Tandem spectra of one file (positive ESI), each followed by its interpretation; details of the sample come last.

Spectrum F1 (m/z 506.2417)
147.0206 8 C5H8O3P+
321.0287 35 C11H15O7P2+ (loss of C12H27N)
377.0908 100 C15H23O7P2+ (loss of C8H19N)
433.1542 61 C19H31O7P2+ (loss of C4H11N)
489.2164 96 C23H39O7P2+ (loss of NH3)
506.2436 29 C23H42NO7P2+ (precursor)
Assignment: Likely formula C23H38O7P2 ([M+NH4]+, ion C23H42NO7P2+). It comes off at 2.2 min.
Ranked candidates for C23H38O7P2 [M+NH4]+: CC(C)(C)c1cc(C(C)(C)C)c(OP2OCC3(CO2)COP(=O)(O)OC3)c(C(C)(C)C)c1 (in silico): 0.18 | something else: 0.82

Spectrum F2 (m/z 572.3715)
104.1085 3
513.2943 32 C25H47NaO7P+ (loss of C3H9N)
537.4240 1
555.3197 3
572.3669 100 C28H56NNaO7P+ (precursor)
Assignment: Tentative composition C28H56NNaO7P+. A better scan would help confirm this. It comes off at 2.5 min.

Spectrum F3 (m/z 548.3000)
119.0852 71 C9H11+
133.0647 29 C9H9O+
135.0804 5 C9H11O+
235.1481 10 C18H19+
243.1015 6 C15H15O3+
263.1278 43 C15H19O4+
307.1173 17 C16H19O6+
397.2012 41 C24H29O5+ (loss of C9H13NO)
411.1803 25 C24H27O6+ (loss of C9H15N)
531.2722 100 C33H39O6+ (loss of NH3)
548.2982 30 C33H42NO6+ (precursor)
Assignment: Likely formula C33H38O6 ([M+NH4]+, ion C33H42NO6+). It comes off at 2.1 min.

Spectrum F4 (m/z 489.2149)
147.0203 14 C5H8O3P+
321.0292 43 C11H15O7P2+ (loss of C12H24)
377.0913 97 C15H23O7P2+ (loss of C8H16)
433.1552 100 C19H31O7P2+ (loss of C4H8)
489.2174 67 C23H39O7P2+ (precursor)
Assignment: Tentative composition C23H39O7P2+. This ion alone may not settle the call. It comes off at 2.1 min.

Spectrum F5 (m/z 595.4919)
279.2326 9 C18H31O2+
316.2024 8
391.3555 10 C26H47O2+
405.3749 11 C27H49O2+ (loss of C9H18O4)
435.3461 13 C27H47O4+ (loss of C9H20O2)
541.4650 6 C36H61O3+ (loss of 3 H2O)
542.4620 6
559.4700 38 C36H63O4+ (loss of 2 H2O)
560.4749 34
577.4810 100 C36H65O5+ (loss of H2O)
578.4835 14
595.4879 78 C36H67O6+ (precursor)
Assignment: Likely formula C36H66O6 ([M+H]+, ion C36H67O6+). It comes off at 2.4 min.

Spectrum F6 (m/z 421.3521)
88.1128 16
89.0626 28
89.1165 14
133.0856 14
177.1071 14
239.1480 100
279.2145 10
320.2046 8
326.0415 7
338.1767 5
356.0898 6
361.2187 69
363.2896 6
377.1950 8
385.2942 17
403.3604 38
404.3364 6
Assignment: Tentative composition C23H49O6+. A better scan would help confirm this. It comes off at 2.1 min.

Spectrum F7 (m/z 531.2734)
119.0859 71 C9H11+
133.0647 17 C9H9O+
235.1486 5 C18H19+
243.1019 3 C15H15O3+
263.1275 8 C15H19O4+
307.1180 8 C16H19O6+
397.2011 15 C24H29O5+ (loss of C9H10O)
411.1801 12 C24H27O6+ (loss of C9H12)
531.2733 100 C33H39O6+ (precursor)
Assignment: Tentative composition C33H39O6+. This ion alone may not settle the call. It comes off at 2.1 min.

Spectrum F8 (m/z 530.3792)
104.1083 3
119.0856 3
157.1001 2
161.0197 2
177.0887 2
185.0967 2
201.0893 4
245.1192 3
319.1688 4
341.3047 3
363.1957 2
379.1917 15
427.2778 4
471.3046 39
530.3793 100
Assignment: Mass differences fit C3H9N to 471.3046. Fragments with one fitting formula: 119.0856 C9H11+. It comes off at 2.3 min.

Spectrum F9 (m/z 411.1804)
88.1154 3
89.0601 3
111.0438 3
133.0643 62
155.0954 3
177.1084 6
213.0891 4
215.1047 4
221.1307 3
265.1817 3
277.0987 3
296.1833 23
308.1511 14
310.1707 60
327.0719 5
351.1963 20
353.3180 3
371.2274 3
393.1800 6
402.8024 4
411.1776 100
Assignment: Tentative formulas, best first: C20H28KN4O3+ (75% of fragment height). The first would be C20H28N4O3 as [M+K]+. Assuming C20H28KN4O3+: assigned ions: 308.1511 C17H23KN3+, 277.0987 C17H18KO+, 265.1817 C16H25O3+, 221.1307 C12H22KO+, 215.1047 C9H20KO3+, 213.0891 C9H18KO3+, 155.0954 C6H16KN2+, 133.0643 C9H9O+, 111.0438 C6H7O2+. It comes off at 2.1 min.

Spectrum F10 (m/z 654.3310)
393.0872 4 C15H23O8P2+
525.1797 12 C25H35O8P2+ (loss of C8H19N)
581.2416 30 C29H43O8P2+ (loss of C4H11N)
637.3036 100 C33H51O8P2+ (loss of NH3)
654.3302 13 C33H54NO8P2+ (precursor)
Assignment: Tentatively CC(C)(C)c1ccc(OP2(=O)OCC3(CO2)COP(=O)(Oc2ccc(C(C)(C)C)cc2C(C)(C)C)OC3)c(C(C)(C)C)c1 (C33H50O8P2, [M+NH4]+). It comes off at 2.5 min.
Ranked candidates for C33H50O8P2 [M+NH4]+: CC(C)(C)c1ccc(OP2(=O)OCC3(CO2)COP(=O)(Oc2ccc(C(C)(C)C)cc2C(C)(C)C)OC3)c(C(C)(C)C)c1: 0.63 | something else: 0.37

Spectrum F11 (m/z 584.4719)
89.0608 6 C4H9O2+
133.0858 14 C6H13O3+
177.1120 9 C8H17O4+
327.2001 3 C14H31O8+
371.2275 54 C16H35O9+
526.3768 5
567.4452 9 C30H63O9+ (loss of NH3)
584.4715 100 C30H66NO9+ (precursor)
Assignment: Tentatively CCCCCCCCCCCCCCOCCOCCOCCOCCOCCOCCOCCOCCO or a related isomer (C30H62O9, [M+NH4]+). Likely class: Organooxygen compounds. It comes off at 2.3 min.
Ranked candidates for C30H62O9 [M+NH4]+: CCCCCCCCCCCCCCOCCOCCOCCOCCOCCOCCOCCOCCO: 0.39 | CCCCCCCCCCCCC(C)OCCOCCOCCOCCOCCOCCOCCOCCO (in silico): 0.05 | something else: 0.56

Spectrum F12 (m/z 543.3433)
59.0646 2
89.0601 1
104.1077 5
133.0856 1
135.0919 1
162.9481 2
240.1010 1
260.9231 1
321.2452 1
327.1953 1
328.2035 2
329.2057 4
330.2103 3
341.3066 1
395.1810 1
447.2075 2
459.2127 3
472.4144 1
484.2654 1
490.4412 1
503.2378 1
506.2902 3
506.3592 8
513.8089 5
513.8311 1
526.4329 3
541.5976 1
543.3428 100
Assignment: Fragments with one fitting formula: 135.0919 C8H11N2+, 104.1077 C5H14NO+, 89.0601 C4H9O2+. Commonly read as 104.1077 (choline), though other structures fit. It comes off at 2.3 min.

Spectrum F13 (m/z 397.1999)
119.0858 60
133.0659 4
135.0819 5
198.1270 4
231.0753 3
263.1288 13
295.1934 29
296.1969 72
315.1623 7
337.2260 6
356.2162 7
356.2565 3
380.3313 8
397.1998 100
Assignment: Tentative composition C24H29O5+. A better scan would help confirm this. It comes off at 2.2 min.

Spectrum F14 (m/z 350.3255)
89.0610 24
133.0863 9
151.0966 100 C6H15O4+ (loss of C13H29N)
333.3003 39 C19H41O4+ (loss of NH3)
350.3260 37 C19H44NO4+ (precursor)
Assignment: Tentatively 2-[2-(2-tridecoxyethoxy)ethoxy]ethanol, CCCCCCCCCCCCCOCCOCCOCCO or a related isomer (C19H40O4, [M+NH4]+). Likely class: Organooxygen compounds. It comes off at 2.2 min.
Ranked candidates for C19H40O4 [M+NH4]+: 2-[2-(2-tridecoxyethoxy)ethoxy]ethanol, CCCCCCCCCCCCCOCCOCCOCCO: 0.51 | something else: 0.49

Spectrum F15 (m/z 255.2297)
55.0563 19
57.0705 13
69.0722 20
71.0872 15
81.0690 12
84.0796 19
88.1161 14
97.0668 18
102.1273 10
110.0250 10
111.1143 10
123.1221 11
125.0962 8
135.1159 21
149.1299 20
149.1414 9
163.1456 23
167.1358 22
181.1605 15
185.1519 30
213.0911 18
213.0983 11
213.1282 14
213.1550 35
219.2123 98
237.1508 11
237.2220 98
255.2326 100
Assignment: No annotation. It comes off at 2.1 min.

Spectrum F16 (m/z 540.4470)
89.0610 10
133.0862 22
177.1123 11
221.1380 4
283.1751 4 C12H27O7+
327.2018 76 C14H31O8+
523.4213 20 C28H59O8+ (loss of NH3)
540.4459 100 C28H62NO8+ (precursor)
Assignment: Likely formula C28H58O8 ([M+NH4]+, ion C28H62NO8+). It comes off at 2.4 min.
Ranked candidates for C28H58O8 [M+NH4]+: CCCCCCCCCCCCCCOCCOCCOCCOCCOCCOCCOCCO: 0.26 | CCCCCCCCCCCCC(C)OCCOCCOCCOCCOCCOCCOCCO (in silico): 0.06 | something else: 0.68

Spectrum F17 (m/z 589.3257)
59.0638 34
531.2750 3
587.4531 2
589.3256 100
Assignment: Tentative composition C35H45N2O6+. This ion alone may not settle the call. It comes off at 2.2 min.

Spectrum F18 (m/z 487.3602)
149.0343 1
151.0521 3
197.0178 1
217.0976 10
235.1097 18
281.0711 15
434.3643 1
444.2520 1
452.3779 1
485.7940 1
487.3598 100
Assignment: Tentative composition C25H52NaO7+. This ion alone may not settle the call. It comes off at 2.1 min.

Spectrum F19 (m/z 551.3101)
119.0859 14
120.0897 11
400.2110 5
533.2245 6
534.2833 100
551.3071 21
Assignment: Mass differences fit NH3 to 534.2833. Tentative formulas, best first: C32H43N2O6+ (68% of fragment height). The first would be C32H39NO6 as [M+NH4]+. Assuming C32H43N2O6+: fragments: 534.2833 C32H40NO6+, 400.2110 C23H30NO5+, 119.0859 C9H11+. It comes off at 2.1 min.

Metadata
Species: Homo sapiens
Study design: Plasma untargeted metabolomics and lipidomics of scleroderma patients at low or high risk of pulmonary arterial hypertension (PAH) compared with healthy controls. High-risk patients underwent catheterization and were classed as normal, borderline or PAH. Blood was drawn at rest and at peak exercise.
Treatment: peak exercise
Method: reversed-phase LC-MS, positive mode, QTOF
Clinical group: healthy control
Material: plasma
Project: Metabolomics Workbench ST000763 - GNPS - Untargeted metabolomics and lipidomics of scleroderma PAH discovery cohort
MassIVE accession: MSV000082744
